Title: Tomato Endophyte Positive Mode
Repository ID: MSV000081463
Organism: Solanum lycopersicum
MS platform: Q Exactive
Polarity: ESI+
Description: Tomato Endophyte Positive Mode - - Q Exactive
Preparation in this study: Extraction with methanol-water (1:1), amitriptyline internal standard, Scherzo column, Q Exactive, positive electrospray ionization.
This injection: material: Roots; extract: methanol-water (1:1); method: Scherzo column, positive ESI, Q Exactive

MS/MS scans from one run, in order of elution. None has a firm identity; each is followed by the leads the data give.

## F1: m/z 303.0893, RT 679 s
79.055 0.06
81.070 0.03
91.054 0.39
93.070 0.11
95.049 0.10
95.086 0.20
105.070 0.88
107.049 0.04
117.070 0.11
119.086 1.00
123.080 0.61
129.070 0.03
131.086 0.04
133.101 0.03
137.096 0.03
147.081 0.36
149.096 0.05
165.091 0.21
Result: Formula candidates: C13H19O6S+ (score 0.77, explains 100%); C16H16ClN2O2+ (score 0.22, explains 100%). Top candidate: [M+H]+ of C13H18O6S. If C13H19O6S+: fragments: 165.091 C10H13O2+, 147.081 C10H11O+, 123.080 C8H11O+, 119.086 C9H11+, 105.070 C8H9+, 91.054 C7H7+. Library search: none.

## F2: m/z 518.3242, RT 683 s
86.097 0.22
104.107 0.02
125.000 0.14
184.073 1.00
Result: Fragment formulas: 184.073 C5H15NO4P+, 125.000 C2H6O4P+, 86.097 C5H12N+. Likely formula C26H48NO7P ([M+H]+, ion C26H49NO7P+). Confidence 0.78.

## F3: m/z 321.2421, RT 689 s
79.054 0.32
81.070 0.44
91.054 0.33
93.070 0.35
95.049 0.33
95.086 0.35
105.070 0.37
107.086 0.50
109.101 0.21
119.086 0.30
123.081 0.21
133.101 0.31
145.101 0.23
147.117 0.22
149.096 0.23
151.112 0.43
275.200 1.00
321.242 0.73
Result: Neutral losses: C2H6O to 275.200. Main product ions: 275.200 C18H27O2+, 151.112 C10H15O+, 107.086 C8H11+, 81.070 C6H9+. A weak lead: FA 18:4;O ethyl ester, C20H32O3, [M+H]+. Confidence 0.68.

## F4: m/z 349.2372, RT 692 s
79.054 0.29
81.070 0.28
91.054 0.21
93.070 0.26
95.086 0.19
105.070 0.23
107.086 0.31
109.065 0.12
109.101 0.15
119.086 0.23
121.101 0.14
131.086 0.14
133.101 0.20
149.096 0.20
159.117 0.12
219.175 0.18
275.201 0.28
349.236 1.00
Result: Main product ions: 275.201 C18H27O2+, 107.086 C8H11+, 81.070 C6H9+, 79.054 C6H7+. A weak lead: MG 18:4;O, C21H34O5, [M+H-H2O]+. Confidence 0.58.

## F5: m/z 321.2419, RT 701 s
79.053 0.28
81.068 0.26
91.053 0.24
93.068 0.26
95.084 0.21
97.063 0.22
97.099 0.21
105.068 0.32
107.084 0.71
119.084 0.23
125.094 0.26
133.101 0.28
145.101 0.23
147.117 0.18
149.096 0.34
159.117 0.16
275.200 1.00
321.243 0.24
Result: Neutral losses: C2H6O to 275.200. The ion is C20H33O3+. This scan alone may not settle the call.

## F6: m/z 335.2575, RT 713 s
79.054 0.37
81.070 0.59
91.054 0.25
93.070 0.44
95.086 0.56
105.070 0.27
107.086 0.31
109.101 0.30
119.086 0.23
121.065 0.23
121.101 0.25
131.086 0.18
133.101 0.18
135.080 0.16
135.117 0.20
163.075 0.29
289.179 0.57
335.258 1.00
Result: A weak lead: MG 18:3, C21H36O4, [M+H-H2O]+. Confidence 0.66.

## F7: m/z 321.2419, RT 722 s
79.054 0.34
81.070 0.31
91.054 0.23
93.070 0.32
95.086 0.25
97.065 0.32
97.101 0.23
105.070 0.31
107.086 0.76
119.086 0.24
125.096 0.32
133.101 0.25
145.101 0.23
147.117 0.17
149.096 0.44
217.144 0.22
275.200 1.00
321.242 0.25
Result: Neutral losses: C2H6O to 275.200. Fragment formulas: 275.200 C18H27O2+, 107.086 C8H11+. A weak lead: FA 18:4;O ethyl ester, C20H32O3, [M+H]+. Confidence 0.69.

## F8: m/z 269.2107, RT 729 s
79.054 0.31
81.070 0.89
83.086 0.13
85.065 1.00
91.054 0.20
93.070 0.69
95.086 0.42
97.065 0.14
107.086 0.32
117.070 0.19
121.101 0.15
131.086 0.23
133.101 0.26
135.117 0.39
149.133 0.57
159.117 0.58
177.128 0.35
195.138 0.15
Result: Peaks explained: 149.133 C11H17+, 93.070 C7H9+, 85.065 C5H9O+, 81.070 C6H9+. Ion formula probably C16H29O3+. Confidence 0.86.

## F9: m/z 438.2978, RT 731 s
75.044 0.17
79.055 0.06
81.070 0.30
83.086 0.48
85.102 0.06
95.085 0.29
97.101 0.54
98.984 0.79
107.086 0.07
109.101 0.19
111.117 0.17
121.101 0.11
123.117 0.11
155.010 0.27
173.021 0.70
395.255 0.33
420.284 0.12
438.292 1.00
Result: Formula candidates: C21H45NO6P+ (score 0.85, explains 96%). Top candidate: [M+H]+ of C21H44NO6P. If C21H45NO6P+: peaks explained: 395.255 C19H40O6P+, 173.021 C3H10O6P+, 98.984 H4O4P+, 97.101 C7H13+, 83.086 C6H11+, 81.070 C6H9+. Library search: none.

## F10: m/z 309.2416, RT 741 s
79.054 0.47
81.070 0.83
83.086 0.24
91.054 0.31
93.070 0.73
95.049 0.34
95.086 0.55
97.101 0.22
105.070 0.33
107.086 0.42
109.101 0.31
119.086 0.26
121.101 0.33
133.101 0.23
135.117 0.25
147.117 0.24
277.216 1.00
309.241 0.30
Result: Neutral losses: CH4O to 277.216. Main product ions: 277.216 C18H29O2+, 107.086 C8H11+, 95.086 C7H11+, 93.070 C7H9+, 81.070 C6H9+, 79.054 C6H7+. Likely the lipid FA 18:3;O methyl ester (C19H32O3, [M+H]+). Confidence 0.74.

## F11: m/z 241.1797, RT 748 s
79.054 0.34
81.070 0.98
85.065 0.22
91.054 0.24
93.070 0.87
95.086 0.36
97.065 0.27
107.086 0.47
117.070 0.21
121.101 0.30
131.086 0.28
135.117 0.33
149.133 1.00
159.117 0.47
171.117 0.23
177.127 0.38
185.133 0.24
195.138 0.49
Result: Neutral losses: C2H6O to 195.138. Assigned ions: 195.138 C12H19O2+, 159.117 C12H15+, 149.133 C11H17+, 107.086 C8H11+, 93.070 C7H9+, 81.070 C6H9+. A weak lead: FA 12:2;O ethyl ester, C14H24O3, [M+H]+. Confidence 0.58.

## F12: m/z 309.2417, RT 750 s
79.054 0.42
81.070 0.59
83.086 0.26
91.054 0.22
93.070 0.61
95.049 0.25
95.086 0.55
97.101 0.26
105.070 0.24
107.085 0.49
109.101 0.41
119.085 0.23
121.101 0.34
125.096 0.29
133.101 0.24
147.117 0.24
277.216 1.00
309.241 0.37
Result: Neutral losses: CH4O to 277.216. Assigned ions: 277.216 C18H29O2+, 93.070 C7H9+. Likely the lipid FA 18:3;O methyl ester (C19H32O3, [M+H]+). Confidence 0.74.

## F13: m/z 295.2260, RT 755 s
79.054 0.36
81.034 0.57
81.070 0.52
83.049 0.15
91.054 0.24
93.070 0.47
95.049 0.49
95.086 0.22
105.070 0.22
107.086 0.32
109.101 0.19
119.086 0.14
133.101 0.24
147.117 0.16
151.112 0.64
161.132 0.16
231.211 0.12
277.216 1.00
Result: Neutral losses: H2O to 277.216, CH2O2 + H2O to 231.211. Assigned ions: 277.216 C18H29O2+, 151.112 C10H15O+. A weak lead: FA 18:3;O, C18H30O3, [M+H]+. Confidence 0.55.

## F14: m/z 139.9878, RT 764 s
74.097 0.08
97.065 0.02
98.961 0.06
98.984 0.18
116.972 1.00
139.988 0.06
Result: Likely inorganic or metal-containing ion. Confidence 0.80.

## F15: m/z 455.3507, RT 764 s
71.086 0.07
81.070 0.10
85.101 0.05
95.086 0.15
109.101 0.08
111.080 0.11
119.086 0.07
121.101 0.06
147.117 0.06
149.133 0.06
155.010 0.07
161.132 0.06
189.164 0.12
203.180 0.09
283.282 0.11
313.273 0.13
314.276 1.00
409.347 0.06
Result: The ion is C30H47O3+. Much of the strong signal is not assigned to this ion.
